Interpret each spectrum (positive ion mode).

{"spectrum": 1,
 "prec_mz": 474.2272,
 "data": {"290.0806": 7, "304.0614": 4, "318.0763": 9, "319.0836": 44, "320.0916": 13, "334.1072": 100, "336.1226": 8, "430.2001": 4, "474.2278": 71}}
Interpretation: Ranked ion formulas (unconfirmed): C29H32NO5+, score 0.89. Under C29H32NO5+: fragment formulas: 336.1226 C20H18NO4+, 334.1072 C20H16NO4+, 320.0916 C19H14NO4+, 318.0763 C19H12NO4+, 304.0614 C18H10NO4+, 290.0806 C18H12NO3+. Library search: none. CE 27.5.

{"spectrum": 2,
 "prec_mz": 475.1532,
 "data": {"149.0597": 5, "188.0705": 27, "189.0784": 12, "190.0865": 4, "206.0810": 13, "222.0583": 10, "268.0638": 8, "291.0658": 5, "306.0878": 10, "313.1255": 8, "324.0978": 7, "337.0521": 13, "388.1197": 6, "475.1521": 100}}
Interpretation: Likely calcium adduct ion: CaC17H31N4O7S+. CE 27.5.

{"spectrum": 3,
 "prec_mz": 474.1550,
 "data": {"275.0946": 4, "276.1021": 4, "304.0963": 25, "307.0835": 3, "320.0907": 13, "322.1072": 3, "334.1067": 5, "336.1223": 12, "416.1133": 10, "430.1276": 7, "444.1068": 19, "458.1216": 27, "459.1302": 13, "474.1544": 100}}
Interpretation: Tentative composition C27H24NO7+. CE 27.5.
Peak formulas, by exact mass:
- m/z 474.1544 C27H24NO7+ (precursor)
- m/z 459.1302 C26H21NO7+•
- m/z 444.1068 C25H18NO7+ (C2H6 lost)
- m/z 430.1276 C25H20NO6+ (C2H4O lost)
- m/z 416.1133 C24H18NO6+ (C3H6O lost)
- m/z 336.1223 C20H18NO4+
- m/z 334.1067 C20H16NO4+
- m/z 322.1072 C19H16NO4+
- m/z 320.0907 C19H14NO4+
- m/z 307.0835 C18H13NO4+•
- m/z 304.0963 C19H14NO3+
- m/z 276.1021 C18H14NO2+
- m/z 275.0946 C18H13NO2+•

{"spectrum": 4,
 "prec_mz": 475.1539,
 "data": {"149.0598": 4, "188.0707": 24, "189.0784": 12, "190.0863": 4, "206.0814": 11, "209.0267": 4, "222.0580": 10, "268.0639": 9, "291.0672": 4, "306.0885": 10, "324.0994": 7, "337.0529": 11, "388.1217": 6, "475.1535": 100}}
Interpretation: Likely calcium adduct ion: CaC17H31N4O7S+. CE 27.5.

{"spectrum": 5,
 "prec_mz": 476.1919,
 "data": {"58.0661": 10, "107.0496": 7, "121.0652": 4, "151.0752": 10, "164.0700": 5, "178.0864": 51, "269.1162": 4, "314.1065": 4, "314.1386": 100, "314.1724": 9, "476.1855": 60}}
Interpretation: Losses from the precursor: C6H10O5 to 314.1386. Fragments with one fitting formula: 107.0496 C7H7O+. No confident formula. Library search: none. CE 27.5.

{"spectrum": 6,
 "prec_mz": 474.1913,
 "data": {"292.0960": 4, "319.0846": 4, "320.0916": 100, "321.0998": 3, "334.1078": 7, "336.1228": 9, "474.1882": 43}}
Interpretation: Ranked ion formulas (unconfirmed): C28H28NO6+, score 0.85. If right, neutral C28H27NO6, [M+H]+. Under C28H28NO6+: fragments: 336.1228 C20H18NO4+, 334.1078 C20H16NO4+, 320.0916 C19H14NO4+, 292.0960 C18H14NO3+. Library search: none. CE 27.5.

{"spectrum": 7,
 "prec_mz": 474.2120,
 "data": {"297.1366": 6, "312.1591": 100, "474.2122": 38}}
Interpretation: Tentative composition C25H32NO8+. CE 27.5.
Peak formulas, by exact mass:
- m/z 474.2122 C25H32NO8+ (precursor)
- m/z 312.1591 C19H22NO3+

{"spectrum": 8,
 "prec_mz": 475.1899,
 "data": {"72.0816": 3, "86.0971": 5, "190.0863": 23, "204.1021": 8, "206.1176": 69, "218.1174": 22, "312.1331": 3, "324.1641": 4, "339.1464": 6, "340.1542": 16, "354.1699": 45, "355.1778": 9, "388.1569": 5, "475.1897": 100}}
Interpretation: Tentative composition C24H31N2O6S+. CE 27.5.
Peak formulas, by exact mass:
- m/z 475.1897 C24H31N2O6S+ (precursor)
- m/z 388.1569 C21H26NO4S+ (C3H5NO2 lost)
- m/z 355.1778 C21H25NO4+•
- m/z 354.1699 C21H24NO4+
- m/z 340.1542 C20H22NO4+
- m/z 324.1641 C17H26NO3S+
- m/z 218.1174 C13H16NO2+
- m/z 206.1176 C12H16NO2+
- m/z 204.1021 C12H14NO2+
- m/z 190.0863 C11H12NO2+
- m/z 86.0971 C5H12N+

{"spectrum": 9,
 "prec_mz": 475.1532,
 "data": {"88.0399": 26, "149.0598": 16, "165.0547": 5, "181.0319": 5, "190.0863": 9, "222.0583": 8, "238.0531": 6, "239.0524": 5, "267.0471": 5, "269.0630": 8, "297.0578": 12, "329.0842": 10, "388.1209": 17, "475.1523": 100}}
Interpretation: Likely calcium adduct ion: CaC17H31N4O7S+. CE 27.5.

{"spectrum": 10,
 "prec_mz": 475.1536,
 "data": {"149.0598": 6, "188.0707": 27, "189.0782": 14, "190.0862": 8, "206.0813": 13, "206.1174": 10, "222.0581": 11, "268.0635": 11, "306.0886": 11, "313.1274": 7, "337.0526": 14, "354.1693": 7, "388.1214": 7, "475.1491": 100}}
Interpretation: Likely calcium adduct ion: CaC17H31N4O7S+. CE 27.5.

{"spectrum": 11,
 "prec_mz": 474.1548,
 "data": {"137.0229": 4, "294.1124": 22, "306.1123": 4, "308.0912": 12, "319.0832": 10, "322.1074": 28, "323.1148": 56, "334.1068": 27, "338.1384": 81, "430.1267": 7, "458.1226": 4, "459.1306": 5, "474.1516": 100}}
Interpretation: Ranked ion formulas (unconfirmed): C27H24NO7+, score 0.76. If right, neutral C27H23NO7, [M+H]+. Under C27H24NO7+: fragments: 458.1226 C26H20NO7+, 338.1384 C20H20NO4+, 334.1068 C20H16NO4+, 322.1074 C19H16NO4+, 308.0912 C18H14NO4+, 306.1123 C19H16NO3+, 294.1124 C18H16NO3+, 137.0229 C7H5O3+. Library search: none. CE 27.5.

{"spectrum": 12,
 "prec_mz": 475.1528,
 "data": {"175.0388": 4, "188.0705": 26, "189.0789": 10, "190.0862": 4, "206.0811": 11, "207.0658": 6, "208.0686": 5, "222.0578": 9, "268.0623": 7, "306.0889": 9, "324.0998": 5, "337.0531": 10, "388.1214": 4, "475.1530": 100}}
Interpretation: Likely calcium adduct ion: CaC17H31N4O7S+. CE 27.5.

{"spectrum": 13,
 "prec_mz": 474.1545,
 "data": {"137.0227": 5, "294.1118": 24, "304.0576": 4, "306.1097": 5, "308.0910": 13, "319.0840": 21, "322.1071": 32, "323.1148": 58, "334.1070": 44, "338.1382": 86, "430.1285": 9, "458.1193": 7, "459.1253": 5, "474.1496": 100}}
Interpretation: Ranked ion formulas (unconfirmed): C27H24NO7+, score 0.73. If right, neutral C27H23NO7, [M+H]+. Under C27H24NO7+: main product ions: 430.1285 C25H20NO6+, 338.1382 C20H20NO4+, 334.1070 C20H16NO4+, 322.1071 C19H16NO4+, 308.0910 C18H14NO4+, 294.1118 C18H16NO3+, 137.0227 C7H5O3+. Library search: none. CE 27.5.

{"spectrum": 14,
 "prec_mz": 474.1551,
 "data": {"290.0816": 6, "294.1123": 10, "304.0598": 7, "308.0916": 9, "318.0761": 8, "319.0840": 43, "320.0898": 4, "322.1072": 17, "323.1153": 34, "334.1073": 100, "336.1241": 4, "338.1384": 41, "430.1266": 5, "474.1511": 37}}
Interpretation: Tentative composition C27H24NO7+. CE 27.5.
Peak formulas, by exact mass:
- m/z 474.1511 C27H24NO7+ (precursor)
- m/z 338.1384 C20H20NO4+
- m/z 336.1241 C20H18NO4+
- m/z 334.1073 C20H16NO4+
- m/z 323.1153 C19H17NO4+•
- m/z 322.1072 C19H16NO4+
- m/z 319.0840 C19H13NO4+•
- m/z 318.0761 C19H12NO4+
- m/z 308.0916 C18H14NO4+
- m/z 304.0598 C18H10NO4+
- m/z 294.1123 C18H16NO3+
- m/z 290.0816 C18H12NO3+

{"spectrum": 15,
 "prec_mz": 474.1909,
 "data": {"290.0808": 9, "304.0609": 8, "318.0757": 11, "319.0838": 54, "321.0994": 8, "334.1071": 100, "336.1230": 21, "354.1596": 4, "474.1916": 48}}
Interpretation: Ranked ion formulas (unconfirmed): C20H32N3O8S+, score 0.17. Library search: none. CE 27.5.

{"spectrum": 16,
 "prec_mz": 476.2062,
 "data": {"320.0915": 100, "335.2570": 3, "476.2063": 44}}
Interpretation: Ranked ion formulas (unconfirmed): C28H30NO6+, score 0.67. If right, neutral C28H29NO6, [M+H]+. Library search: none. CE 27.5.

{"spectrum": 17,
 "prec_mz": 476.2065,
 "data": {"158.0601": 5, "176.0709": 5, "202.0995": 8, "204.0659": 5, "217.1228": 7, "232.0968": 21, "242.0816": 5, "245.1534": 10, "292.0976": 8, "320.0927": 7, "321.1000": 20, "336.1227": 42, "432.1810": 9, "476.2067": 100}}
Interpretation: Tentative composition C28H30NO6+. CE 27.5.
Candidates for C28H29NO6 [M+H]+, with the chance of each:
- COc1ccc2c(c1OC)CN1CCc3cc4c(cc3C1C2CCOc1ccc(O)cc1)OCO4 (12%)
- other (88%)
Peak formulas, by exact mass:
- m/z 476.2067 C28H30NO6+ (precursor)
- m/z 432.1810 C26H26NO5+ (C2H4O lost)
- m/z 336.1227 C20H18NO4+
- m/z 321.1000 C19H15NO4+•
- m/z 320.0927 C19H14NO4+
- m/z 292.0976 C18H14NO3+
- m/z 245.1534 C16H21O2+
- m/z 242.0816 C14H12NO3+
- m/z 232.0968 C13H14NO3+
- m/z 217.1228 C14H17O2+
- m/z 204.0659 C11H10NO3+
- m/z 202.0995 C13H14O2+•
- m/z 176.0709 C10H10NO2+
- m/z 158.0601 C10H8NO+

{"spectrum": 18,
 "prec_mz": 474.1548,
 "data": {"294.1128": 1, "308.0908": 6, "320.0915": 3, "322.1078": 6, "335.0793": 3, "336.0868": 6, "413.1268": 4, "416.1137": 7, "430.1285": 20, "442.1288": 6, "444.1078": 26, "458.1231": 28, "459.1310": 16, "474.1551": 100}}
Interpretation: Tentative composition C27H24NO7+. CE 27.5.
Peak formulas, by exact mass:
- m/z 474.1551 C27H24NO7+ (precursor)
- m/z 459.1310 C26H21NO7+•
- m/z 458.1231 C26H20NO7+ (CH4 lost)
- m/z 444.1078 C25H18NO7+ (C2H6 lost)
- m/z 442.1288 C26H20NO6+ (CH4O lost)
- m/z 430.1285 C25H20NO6+ (C2H4O lost)
- m/z 416.1137 C24H18NO6+ (C3H6O lost)
- m/z 413.1268 C25H19NO5+•
- m/z 336.0868 C19H14NO5+
- m/z 335.0793 C19H13NO5+•
- m/z 322.1078 C19H16NO4+
- m/z 320.0915 C19H14NO4+
- m/z 308.0908 C18H14NO4+
- m/z 294.1128 C18H16NO3+

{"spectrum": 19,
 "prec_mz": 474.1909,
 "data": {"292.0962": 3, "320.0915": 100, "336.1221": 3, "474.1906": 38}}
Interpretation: Ranked ion formulas (unconfirmed): C28H28NO6+, score 0.76. If right, neutral C28H27NO6, [M+H]+. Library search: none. CE 27.5.

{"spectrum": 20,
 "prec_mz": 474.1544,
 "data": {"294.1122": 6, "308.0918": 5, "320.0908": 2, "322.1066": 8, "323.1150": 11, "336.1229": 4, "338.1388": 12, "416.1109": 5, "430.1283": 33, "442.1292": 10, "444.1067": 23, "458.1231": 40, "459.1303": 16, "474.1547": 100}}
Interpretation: Tentative composition C27H24NO7+. CE 27.5.
Peak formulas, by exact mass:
- m/z 474.1547 C27H24NO7+ (precursor)
- m/z 459.1303 C26H21NO7+•
- m/z 458.1231 C26H20NO7+ (CH4 lost)
- m/z 444.1067 C25H18NO7+ (C2H6 lost)
- m/z 442.1292 C26H20NO6+ (CH4O lost)
- m/z 430.1283 C25H20NO6+ (C2H4O lost)
- m/z 338.1388 C20H20NO4+
- m/z 336.1229 C20H18NO4+
- m/z 323.1150 C19H17NO4+•
- m/z 322.1066 C19H16NO4+
- m/z 320.0908 C19H14NO4+
- m/z 308.0918 C18H14NO4+
- m/z 294.1122 C18H16NO3+

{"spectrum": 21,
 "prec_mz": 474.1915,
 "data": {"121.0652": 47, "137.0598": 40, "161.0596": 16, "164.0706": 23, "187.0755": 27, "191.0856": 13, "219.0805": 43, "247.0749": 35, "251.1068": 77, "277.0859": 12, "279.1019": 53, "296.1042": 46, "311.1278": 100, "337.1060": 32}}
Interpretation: Tentative composition C28H28NO6+. CE 27.5.
Peak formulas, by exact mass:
- m/z 337.1060 C20H17O5+
- m/z 311.1278 C19H19O4+
- m/z 296.1042 C18H16O4+•
- m/z 279.1019 C18H15O3+
- m/z 277.0859 C18H13O3+
- m/z 251.1068 C17H15O2+
- m/z 247.0749 C17H11O2+
- m/z 219.0805 C16H11O+
- m/z 191.0856 C15H11+
- m/z 187.0755 C12H11O2+
- m/z 164.0706 C9H10NO2+
- m/z 161.0596 C10H9O2+
- m/z 137.0598 C8H9O2+
- m/z 121.0652 C8H9O+

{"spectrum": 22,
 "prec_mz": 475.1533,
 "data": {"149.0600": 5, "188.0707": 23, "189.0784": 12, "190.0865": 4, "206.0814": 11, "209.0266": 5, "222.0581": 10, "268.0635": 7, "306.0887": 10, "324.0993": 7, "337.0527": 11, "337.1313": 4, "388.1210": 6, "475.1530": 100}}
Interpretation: Likely calcium adduct ion: CaC17H31N4O7S+. CE 27.5.

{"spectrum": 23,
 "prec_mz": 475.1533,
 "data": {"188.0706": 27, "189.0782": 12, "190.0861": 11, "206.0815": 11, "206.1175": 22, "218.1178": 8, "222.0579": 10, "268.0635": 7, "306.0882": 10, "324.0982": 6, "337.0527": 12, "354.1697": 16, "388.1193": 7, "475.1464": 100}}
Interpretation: Likely calcium adduct ion: CaC17H31N4O7S+. CE 27.5.

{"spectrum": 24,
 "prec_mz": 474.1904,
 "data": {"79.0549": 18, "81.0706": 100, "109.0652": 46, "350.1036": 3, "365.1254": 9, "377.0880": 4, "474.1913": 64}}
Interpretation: Tentative composition C28H28NO6+. CE 27.5.
Peak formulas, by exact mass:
- m/z 474.1913 C28H28NO6+ (precursor)
- m/z 109.0652 C7H9O+
- m/z 81.0706 C6H9+
- m/z 79.0549 C6H7+

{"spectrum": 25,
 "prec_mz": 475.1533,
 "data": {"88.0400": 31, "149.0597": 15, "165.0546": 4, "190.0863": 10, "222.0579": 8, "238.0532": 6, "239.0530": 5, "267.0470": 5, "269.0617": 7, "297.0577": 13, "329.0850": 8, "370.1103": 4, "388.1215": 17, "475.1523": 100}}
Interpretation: Likely calcium adduct ion: CaC17H31N4O7S+. CE 27.5.

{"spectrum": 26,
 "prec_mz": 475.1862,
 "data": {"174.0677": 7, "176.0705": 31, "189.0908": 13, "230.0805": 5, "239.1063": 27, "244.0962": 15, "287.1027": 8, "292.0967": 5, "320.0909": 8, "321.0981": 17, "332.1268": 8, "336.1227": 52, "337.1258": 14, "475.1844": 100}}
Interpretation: Likely formula C27H26N2O6 ([M+H]+, ion C27H27N2O6+). CE 27.5.
Peak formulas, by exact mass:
- m/z 475.1844 C27H27N2O6+ (precursor)
- m/z 336.1227 C20H18NO4+
- m/z 332.1268 C18H20O6+•
- m/z 320.0909 C19H14NO4+
- m/z 292.0967 C18H14NO3+
- m/z 287.1027 C15H15N2O4+
- m/z 244.0962 C14H14NO3+
- m/z 239.1063 C16H15O2+
- m/z 230.0805 C13H12NO3+
- m/z 189.0908 C12H13O2+
- m/z 176.0705 C10H10NO2+
- m/z 174.0677 C11H10O2+•

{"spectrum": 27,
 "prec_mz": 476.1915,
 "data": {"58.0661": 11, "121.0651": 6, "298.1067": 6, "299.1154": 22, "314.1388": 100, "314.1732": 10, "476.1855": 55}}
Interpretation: Losses from the precursor: C6H10O5 to 314.1388. Fragments with one fitting formula: 121.0651 C8H9O+. No confident formula. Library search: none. CE 27.5.

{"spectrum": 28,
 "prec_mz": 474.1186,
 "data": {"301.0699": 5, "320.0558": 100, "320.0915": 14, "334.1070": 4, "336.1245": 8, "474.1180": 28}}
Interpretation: Ranked ion formulas (unconfirmed): C26H20NO8+, score 0.82. Under C26H20NO8+: fragment formulas: 334.1070 C20H16NO4+, 320.0915 C19H14NO4+, 320.0558 C18H10NO5+, 301.0699 C16H13O6+. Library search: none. CE 27.5.

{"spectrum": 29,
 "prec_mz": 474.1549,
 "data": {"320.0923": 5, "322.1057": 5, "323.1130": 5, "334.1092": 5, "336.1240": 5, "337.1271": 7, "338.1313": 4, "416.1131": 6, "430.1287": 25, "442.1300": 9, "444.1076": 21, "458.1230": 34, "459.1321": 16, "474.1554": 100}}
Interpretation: Tentative composition C27H24NO7+. CE 27.5.
Peak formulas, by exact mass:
- m/z 474.1554 C27H24NO7+ (precursor)
- m/z 459.1321 C26H21NO7+•
- m/z 458.1230 C26H20NO7+ (CH4 lost)
- m/z 444.1076 C25H18NO7+ (C2H6 lost)
- m/z 442.1300 C26H20NO6+ (CH4O lost)
- m/z 430.1287 C25H20NO6+ (C2H4O lost)
- m/z 416.1131 C24H18NO6+ (C3H6O lost)
- m/z 338.1313 C24H18O2+•
- m/z 336.1240 C20H18NO4+
- m/z 322.1057 C16H18O7+•
- m/z 320.0923 C19H14NO4+

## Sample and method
Study organism: Coptis chinensis
Instrument: Q Exactive
Project: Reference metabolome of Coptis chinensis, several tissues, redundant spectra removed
